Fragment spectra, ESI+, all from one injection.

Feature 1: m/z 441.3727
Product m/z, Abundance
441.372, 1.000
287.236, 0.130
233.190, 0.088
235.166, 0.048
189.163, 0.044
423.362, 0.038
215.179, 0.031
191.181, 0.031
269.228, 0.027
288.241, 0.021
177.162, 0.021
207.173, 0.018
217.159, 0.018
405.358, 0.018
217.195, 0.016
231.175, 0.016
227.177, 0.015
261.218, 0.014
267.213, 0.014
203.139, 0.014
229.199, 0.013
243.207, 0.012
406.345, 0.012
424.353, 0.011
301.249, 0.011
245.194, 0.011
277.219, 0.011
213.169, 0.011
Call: [M+H]+ of C30H48O2; a weak lead is 11-oxo-alpha-amyrin, CC1CCC2(C)CCC3(C)C(=CC(=O)C4C5(C)CCC(O)C(C)(C)C5CCC43C)C2C1C or something close to it. Likely class: Prenol lipids. RT 538 s.
Assigned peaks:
  441.372 precursor
  423.362 C30H47O+ loss of H2O
  287.236 C20H31O+ loss of C10H18O
  233.190 C16H25O+
  231.175 C16H23O+
  217.195 C16H25+
  217.159 C15H21O+
  215.179 C16H23+
  207.173 C14H23O+
  189.163 C14H21+
Candidates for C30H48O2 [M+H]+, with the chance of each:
  11-oxo-beta-amyrin, CC1(C)CCC2(C)CCC3(C)C(=CC(=O)C4C5(C)CCC(O)C(C)(C)C5CCC43C)C2C1, p=16%
  11-oxo-alpha-amyrin, CC1CCC2(C)CCC3(C)C(=CC(=O)C4C5(C)CCC(O)C(C)(C)C5CCC43C)C2C1C, p=8%
  not listed, p=76%

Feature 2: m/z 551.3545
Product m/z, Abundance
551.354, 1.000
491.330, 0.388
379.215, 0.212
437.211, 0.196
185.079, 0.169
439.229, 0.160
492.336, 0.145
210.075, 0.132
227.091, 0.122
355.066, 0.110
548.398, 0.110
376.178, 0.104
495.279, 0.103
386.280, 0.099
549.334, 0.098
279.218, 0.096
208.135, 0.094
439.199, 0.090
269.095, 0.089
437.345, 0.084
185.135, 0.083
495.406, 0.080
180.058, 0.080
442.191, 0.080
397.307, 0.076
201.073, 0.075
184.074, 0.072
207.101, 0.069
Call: Tentative composition C29H52NaO8+. A better scan would help confirm this. RT 541 s.

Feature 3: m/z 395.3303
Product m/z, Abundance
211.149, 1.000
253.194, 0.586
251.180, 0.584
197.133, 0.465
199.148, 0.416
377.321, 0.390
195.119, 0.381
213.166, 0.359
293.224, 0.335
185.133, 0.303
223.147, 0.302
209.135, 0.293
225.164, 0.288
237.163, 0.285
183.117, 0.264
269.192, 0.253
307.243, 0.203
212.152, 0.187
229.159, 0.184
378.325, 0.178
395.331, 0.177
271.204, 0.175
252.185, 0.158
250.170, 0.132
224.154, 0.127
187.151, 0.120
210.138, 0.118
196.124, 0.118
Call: Composition C28H43O+; not identified further. A better scan would help confirm this. RT 536 s.

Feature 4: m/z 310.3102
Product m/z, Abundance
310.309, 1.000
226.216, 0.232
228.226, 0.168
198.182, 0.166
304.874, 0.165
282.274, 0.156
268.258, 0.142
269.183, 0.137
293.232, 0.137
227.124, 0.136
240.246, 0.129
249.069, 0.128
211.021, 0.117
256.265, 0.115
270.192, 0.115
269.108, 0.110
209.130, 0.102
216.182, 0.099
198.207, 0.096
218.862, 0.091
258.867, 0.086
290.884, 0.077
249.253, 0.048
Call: Tentative composition C20H40NO+. Much of the strong signal is not assigned to this ion. RT 541 s.

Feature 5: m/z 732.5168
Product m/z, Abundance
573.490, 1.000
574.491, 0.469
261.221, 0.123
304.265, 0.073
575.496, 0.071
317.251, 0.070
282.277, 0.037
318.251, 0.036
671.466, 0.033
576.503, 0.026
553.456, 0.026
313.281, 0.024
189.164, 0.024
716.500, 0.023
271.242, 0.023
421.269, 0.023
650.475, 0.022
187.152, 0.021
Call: Tentative composition C39H75NO9P+. A better scan would help confirm this. RT 538 s.

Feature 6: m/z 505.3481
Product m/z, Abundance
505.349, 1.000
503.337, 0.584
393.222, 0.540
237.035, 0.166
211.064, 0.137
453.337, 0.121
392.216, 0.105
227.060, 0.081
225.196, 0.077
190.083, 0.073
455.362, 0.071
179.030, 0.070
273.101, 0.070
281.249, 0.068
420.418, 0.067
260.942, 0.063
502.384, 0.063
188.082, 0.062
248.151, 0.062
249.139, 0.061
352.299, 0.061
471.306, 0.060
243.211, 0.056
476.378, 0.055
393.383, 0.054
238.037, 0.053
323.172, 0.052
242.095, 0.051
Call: Tentative composition C28H50NaO6+. A better scan would help confirm this. RT 544 s.

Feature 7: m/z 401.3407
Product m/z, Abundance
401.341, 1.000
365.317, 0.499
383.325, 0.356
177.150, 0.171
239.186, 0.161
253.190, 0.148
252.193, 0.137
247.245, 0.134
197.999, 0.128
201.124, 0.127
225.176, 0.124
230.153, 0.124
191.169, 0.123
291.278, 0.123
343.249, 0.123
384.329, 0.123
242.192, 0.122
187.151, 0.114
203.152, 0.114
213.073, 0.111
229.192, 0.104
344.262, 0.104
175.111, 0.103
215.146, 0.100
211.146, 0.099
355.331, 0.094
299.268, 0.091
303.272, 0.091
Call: C27H45O2+; most likely C27H44O2 as [M+H]+. No structure assigned. RT 540 s.

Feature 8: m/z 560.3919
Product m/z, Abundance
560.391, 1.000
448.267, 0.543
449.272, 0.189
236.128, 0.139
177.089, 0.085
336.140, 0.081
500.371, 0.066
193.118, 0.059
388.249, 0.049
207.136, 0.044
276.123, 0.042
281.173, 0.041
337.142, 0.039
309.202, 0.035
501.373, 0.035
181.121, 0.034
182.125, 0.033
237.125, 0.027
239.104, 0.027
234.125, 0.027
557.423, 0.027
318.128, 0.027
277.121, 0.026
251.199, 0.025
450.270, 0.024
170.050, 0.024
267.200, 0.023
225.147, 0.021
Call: C31H55NNaO6+; most likely C31H55NO6 as [M+Na]+. No structure assigned. A better scan would help confirm this. RT 548 s.
Assigned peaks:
  560.391 precursor
  500.371 C29H51NNaO4+ loss of C2H4O2
  448.267 C23H39NNaO6+ loss of C8H16
  309.202 C16H30NaO4+
  276.123 C15H18NO4+
  251.199 C14H28NaO2+
  236.128 C13H18NO3+
  207.136 C11H20NaO2+
  181.121 C9H18NaO2+
  177.089 C9H14NaO2+

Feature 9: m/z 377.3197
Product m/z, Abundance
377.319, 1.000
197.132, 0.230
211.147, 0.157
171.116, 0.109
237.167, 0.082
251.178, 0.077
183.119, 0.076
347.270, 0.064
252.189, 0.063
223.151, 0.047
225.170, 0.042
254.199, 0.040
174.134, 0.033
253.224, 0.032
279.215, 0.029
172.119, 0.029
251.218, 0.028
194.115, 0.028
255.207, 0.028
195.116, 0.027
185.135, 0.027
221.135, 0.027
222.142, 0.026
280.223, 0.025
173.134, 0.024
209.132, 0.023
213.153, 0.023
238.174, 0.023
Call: Tentative composition C28H41+. RT 535 s.

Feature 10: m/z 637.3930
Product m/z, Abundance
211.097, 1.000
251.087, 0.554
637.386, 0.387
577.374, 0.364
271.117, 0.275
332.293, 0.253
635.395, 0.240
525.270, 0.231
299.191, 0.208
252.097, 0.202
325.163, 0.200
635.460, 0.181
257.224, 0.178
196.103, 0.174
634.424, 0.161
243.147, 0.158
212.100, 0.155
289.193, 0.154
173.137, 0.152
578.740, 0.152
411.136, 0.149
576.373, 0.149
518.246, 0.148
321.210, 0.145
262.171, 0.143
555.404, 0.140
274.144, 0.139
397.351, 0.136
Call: Tentative composition C35H57O10+. A better scan would help confirm this. RT 535 s.

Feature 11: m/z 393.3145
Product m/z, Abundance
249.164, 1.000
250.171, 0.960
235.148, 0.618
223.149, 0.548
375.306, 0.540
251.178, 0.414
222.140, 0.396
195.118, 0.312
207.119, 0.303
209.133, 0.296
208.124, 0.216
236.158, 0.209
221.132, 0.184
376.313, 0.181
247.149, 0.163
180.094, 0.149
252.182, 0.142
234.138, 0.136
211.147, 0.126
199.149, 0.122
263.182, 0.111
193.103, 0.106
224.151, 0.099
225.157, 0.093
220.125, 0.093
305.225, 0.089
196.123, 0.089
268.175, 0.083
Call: Tentative composition C28H41O+. RT 526 s.
Assigned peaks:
  376.313 C28H40+•
  305.225 C23H29+ loss of C5H12O
  250.171 C19H22+•
  249.164 C19H21+ loss of C9H20O
  235.148 C18H19+ loss of C10H22O
  223.149 C17H19+ loss of C11H22O
  222.140 C17H18+•
  221.132 C17H17+ loss of C11H24O
  209.133 C16H17+ loss of C12H24O
  208.124 C16H16+•
  180.094 C14H12+•

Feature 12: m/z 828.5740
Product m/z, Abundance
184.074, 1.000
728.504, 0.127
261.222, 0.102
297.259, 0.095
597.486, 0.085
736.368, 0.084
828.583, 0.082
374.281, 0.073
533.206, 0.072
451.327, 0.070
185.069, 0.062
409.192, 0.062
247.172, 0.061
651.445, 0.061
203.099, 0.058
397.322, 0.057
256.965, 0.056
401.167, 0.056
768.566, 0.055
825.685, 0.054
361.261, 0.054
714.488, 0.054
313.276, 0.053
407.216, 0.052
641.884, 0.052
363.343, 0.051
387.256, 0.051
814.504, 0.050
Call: Tentative composition C45H83NO10P+. Likely class: Glycerophospholipids. RT 532 s.
Assigned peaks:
  728.504 C43H71NO6P+ loss of C2H12O4
  714.488 C42H69NO6P+ loss of C3H14O4
  409.192 C25H30O3P+
  374.281 C20H41NO3P+
  261.222 C18H29O+
  184.074 C5H15NO4P+

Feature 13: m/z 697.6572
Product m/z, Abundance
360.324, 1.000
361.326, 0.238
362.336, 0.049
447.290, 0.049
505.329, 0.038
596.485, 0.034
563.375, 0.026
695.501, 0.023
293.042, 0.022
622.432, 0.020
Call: Composition C44H86N2NaO2+; not identified further. A better scan would help confirm this. RT 548 s.

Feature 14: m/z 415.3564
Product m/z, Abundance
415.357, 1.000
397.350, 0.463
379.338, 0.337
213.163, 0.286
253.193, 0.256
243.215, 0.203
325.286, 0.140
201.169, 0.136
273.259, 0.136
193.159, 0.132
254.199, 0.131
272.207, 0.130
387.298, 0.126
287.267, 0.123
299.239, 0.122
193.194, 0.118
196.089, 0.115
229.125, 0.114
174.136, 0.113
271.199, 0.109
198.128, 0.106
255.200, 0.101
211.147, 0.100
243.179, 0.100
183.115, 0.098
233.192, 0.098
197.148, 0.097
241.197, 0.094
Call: Tentative composition C28H47O2+. RT 553 s.

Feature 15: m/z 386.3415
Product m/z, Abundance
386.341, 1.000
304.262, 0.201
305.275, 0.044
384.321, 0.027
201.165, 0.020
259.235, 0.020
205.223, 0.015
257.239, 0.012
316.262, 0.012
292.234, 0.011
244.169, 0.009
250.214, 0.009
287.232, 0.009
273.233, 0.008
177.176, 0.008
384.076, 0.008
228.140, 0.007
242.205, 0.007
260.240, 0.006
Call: Tentative composition C26H44NO+. A better scan would help confirm this. RT 543 s.

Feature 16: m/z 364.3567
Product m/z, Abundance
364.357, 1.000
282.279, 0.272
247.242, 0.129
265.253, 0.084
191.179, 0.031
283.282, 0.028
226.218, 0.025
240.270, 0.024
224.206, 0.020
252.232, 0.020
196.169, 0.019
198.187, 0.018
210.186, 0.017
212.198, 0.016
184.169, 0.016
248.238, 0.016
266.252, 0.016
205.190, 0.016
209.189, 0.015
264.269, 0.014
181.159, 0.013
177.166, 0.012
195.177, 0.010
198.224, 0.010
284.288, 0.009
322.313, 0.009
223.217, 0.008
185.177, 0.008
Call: Tentatively the lipid FA 18:1 amide of cyclohexylamine (C24H45NO, [M+H]+). RT 554 s.
Assigned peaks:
  364.357 precursor
  282.279 C18H36NO+ loss of C6H10
  265.253 C18H33O+ loss of C6H13N
  264.269 C18H34N+ loss of C6H12O
  252.232 C16H30NO+ loss of C8H16
  247.242 C18H31+ loss of C6H15NO
  209.189 C14H25O+ loss of C10H21N
  196.169 C12H22NO+ loss of C12H24
  191.179 C14H23+ loss of C10H23NO
  184.169 C11H22NO+ loss of C13H24
  181.159 C12H21O+ loss of C12H25N

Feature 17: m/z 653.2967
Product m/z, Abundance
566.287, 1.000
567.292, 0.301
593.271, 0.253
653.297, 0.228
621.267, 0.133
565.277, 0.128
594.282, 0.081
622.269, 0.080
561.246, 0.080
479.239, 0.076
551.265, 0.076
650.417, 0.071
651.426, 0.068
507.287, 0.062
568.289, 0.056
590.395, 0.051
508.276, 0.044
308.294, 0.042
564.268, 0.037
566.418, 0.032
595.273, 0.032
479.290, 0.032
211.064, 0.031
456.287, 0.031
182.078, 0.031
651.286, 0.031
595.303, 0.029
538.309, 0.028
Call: C37H41N4O7+; most likely C37H40N4O7 as [M+H]+. No structure assigned. RT 539 s.

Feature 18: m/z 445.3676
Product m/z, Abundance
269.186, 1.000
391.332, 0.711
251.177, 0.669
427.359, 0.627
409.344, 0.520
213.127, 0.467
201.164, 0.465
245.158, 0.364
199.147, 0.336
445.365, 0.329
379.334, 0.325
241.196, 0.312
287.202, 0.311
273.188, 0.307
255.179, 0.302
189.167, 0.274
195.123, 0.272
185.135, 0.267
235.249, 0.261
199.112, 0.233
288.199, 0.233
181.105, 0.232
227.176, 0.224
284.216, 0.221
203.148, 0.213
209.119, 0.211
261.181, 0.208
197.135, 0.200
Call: Tentative composition C29H49O3+. Much of the strong signal is not assigned to this ion. RT 549 s.

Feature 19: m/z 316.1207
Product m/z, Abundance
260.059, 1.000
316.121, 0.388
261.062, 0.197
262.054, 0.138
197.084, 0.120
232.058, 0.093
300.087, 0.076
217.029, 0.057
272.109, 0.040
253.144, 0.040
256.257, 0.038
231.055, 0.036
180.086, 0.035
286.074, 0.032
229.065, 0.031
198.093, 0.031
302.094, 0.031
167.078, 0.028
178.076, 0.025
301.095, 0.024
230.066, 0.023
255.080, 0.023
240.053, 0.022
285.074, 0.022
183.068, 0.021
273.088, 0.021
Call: Likely Bumetrizole, Cc1cc(-n2nc3ccc(Cl)cc3n2)c(O)c(C(C)(C)C)c1 (C17H18ClN3O, [M+H]+). Likely class: Azoles. RT 543 s.
Assigned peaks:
  316.121 precursor
  260.059 C13H11ClN3O+ loss of C4H8
  197.084 C10H14ClN2+ loss of C7H5NO
Candidates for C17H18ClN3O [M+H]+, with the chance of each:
  Bumetrizole, Cc1cc(-n2nc3ccc(Cl)cc3n2)c(O)c(C(C)(C)C)c1, p=83%
  not listed, p=17%

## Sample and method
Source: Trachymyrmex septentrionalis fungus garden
Acquired on: maXis
Extract: dichloromethane/methanol
Method: C18 reversed phase, ESI, maXis Q-TOF
Material: fungus garden
Study: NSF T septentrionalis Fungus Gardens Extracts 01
